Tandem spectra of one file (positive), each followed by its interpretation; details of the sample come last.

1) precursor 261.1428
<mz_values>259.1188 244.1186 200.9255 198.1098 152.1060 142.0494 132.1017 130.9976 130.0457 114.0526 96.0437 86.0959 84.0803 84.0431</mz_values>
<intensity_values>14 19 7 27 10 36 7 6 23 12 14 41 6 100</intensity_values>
<assignment>"" "" "" "" "C9H14NO+" "C6H8NO3+" "C6H14NO2+" "C4H3O5+" "" "" "C5H6NO+" "C5H12N+" "C5H10N+" "C4H6NO+"</assignment>
ID: Likely gamma-Glutamylleucine, CC(C)CC(NC(=O)CCC(N)C(=O)O)C(=O)O or a close isomer (C11H20N2O5, [M+H]+). Confidence 0.88. Elutes at 1.2 min.
Possible structures for C11H20N2O5 [M+H]+ (probability): gamma-Glutamylleucine, CC(C)CC(NC(=O)CCC(N)C(=O)O)C(=O)O, p=46%; gamma-Glu-Ile, CCC(C)C(NC(=O)CCC(N)C(=O)O)C(=O)O, p=5%; CC(C)CC(NC(CCC(N)=O)C(=O)O)C(=O)O, p=4%; Glu-Leu, CC(C)CC(NC(=O)C(N)CCC(=O)O)C(=O)O, p=3%; not listed, p=42%

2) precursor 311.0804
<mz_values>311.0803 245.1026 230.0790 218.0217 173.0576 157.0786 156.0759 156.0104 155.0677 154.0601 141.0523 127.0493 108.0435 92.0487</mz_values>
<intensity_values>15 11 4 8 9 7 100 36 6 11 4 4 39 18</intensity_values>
<assignment>"C12H15N4O4S+ (precursor)" "C12H13N4O2+ (H2O2S lost)" "" "C6H8N3O4S+ (C6H7N lost)" "" "" "C6H10N3O2+" "C6H6NO2S+" "" "C6H8N3O2+" "" "" "C6H6NO+" "C6H6N+"</assignment>
ID: Likely Sulfadimethoxine, COc1cc(NS(=O)(=O)c2ccc(N)cc2)nc(OC)n1 (C12H14N4O4S, [M+H]+). Confidence 0.79. Elutes at 3.9 min.
Possible structures for C12H14N4O4S [M+H]+ (probability): Sulfadimethoxine, COc1cc(NS(=O)(=O)c2ccc(N)cc2)nc(OC)n1, p=79%; sulphamoprine, COc1cc(OC)nc(NS(=O)(=O)c2ccc(N)cc2)n1, p=9%; Sulfadoxine, COc1ncnc(NS(=O)(=O)c2ccc(N)cc2)c1OC, p=5%; not listed, p=7%

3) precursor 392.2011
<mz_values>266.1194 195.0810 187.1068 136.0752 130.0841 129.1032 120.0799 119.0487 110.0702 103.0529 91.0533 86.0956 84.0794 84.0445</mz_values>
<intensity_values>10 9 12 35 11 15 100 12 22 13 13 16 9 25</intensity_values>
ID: Small ions: 136.0752 C8H10NO+, 120.0799 C8H10N+, 110.0702 C5H8N3+, 103.0529 C8H7+, 91.0533 C7H7+, 86.0956 C5H12N+, 84.0445 C4H6NO+. Commonly read as 136.0752 (tyrosine immonium), 120.0799 (phenylalanine immonium), 110.0702 (histidine immonium), though other structures fit. Elutes at 2.6 min.

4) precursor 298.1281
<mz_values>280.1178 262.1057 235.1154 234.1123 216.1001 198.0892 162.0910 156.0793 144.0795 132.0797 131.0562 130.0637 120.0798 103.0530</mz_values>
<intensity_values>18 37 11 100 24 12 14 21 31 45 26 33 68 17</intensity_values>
<assignment>"" "C14H16NO4+ (2 H2O lost)" "" "" "C13H14NO2+ (CH6O4 lost)" "C13H12NO+" "C10H12NO+" "C11H10N+" "C10H10N+" "C9H10N+" "" "C9H8N+" "C8H10N+" "C8H7+"</assignment>
ID: C14H20NO6+; most likely C14H19NO6 as [M+H]+. No structure assigned. Likely class: Carboxylic acids and derivatives. Confidence 0.98. Elutes at 0.6 min.
Possible structures for C14H19NO6 [M+H]+ (probability): O=C(O)C(Cc1ccccc1)NCC1(O)OCC(O)C1O, p=28%; O=CC(NC(Cc1ccccc1)C(=O)O)C(O)C(O)CO (in silico), p=5%; O=C(O)C(Cc1ccccc1)N=CC(O)C(O)C(O)CO (in silico), p=3%; not listed, p=64%

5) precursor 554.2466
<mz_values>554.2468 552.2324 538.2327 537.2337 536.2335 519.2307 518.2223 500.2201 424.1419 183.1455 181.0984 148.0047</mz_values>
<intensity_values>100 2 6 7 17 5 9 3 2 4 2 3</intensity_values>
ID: Mass differences fit H2O to 536.2335, 2 H2O to 518.2223. Elutes at 4.0 min.

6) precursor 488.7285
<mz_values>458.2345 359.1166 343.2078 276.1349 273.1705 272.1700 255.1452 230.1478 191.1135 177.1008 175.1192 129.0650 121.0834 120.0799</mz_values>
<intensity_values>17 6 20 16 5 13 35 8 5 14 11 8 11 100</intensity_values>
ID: Small ions: 129.0650 C5H9N2O2+, 120.0799 C8H10N+. Commonly read as 120.0799 (phenylalanine immonium), though other structures fit. Elutes at 2.6 min.

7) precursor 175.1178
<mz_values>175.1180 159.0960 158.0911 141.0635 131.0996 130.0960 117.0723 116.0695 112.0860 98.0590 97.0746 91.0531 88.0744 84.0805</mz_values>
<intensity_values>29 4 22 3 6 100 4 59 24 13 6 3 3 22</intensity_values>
<assignment>"C6H15N4O2+ (precursor)" "" "C6H12N3O2+ (NH3 lost)" "" "" "C5H12N3O+ (CH3NO lost)" "" "C5H10NO2+ (CH5N3 lost)" "C5H10N3+ (CH5NO2 lost)" "C5H8NO+ (CH7N3O lost)" "C5H9N2+ (CH6N2O2 lost)" "" "" "C5H10N+ (CH5N3O2 lost)"</assignment>
ID: Likely Arginine, NC(N)=NCCCC(N)C(=O)O (C6H14N4O2, [M+H]+). Confidence 0.90. Elutes at 0.2 min.
Possible structures for C6H14N4O2 [M+H]+ (probability): Arginine, NC(N)=NCCCC(N)C(=O)O, p=90%; not listed, p=10%

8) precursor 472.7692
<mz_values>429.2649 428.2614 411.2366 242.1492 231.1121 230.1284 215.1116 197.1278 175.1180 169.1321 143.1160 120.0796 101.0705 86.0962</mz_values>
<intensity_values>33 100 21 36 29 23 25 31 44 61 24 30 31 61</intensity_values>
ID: Small ions: 120.0796 C8H10N+, 101.0705 C4H9N2O+, 86.0962 C5H12N+. Commonly read as 120.0796 (phenylalanine immonium), 86.0962 (leucine or isoleucine immonium), though other structures fit. Elutes at 3.4 min.

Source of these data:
Species: Mus musculus
Acquired on: maXis
Preparation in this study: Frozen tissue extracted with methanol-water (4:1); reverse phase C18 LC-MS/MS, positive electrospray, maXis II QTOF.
Study design: Mice on normal chow or a protein restricted diet were gavaged with one of three isotopically labeled conjugated bile acids (Leu-CA, Phe-CA, Tyr-CA). Liver, small intestine and colon were extracted and analysed by LC-MS/MS to follow bile acid metabolism across tissues and diets.
Sex: female
Method: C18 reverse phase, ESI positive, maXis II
Extract: methanol-water (4:1)
Medium: protein restricted
Latitude and longitude as deposited: 32.88 N, 117.23 W
Material: small intestine
Treatment: gavage of labeled Leu-CA
Study: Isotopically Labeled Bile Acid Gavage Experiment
Tags: bile acids, stable isotope labeling
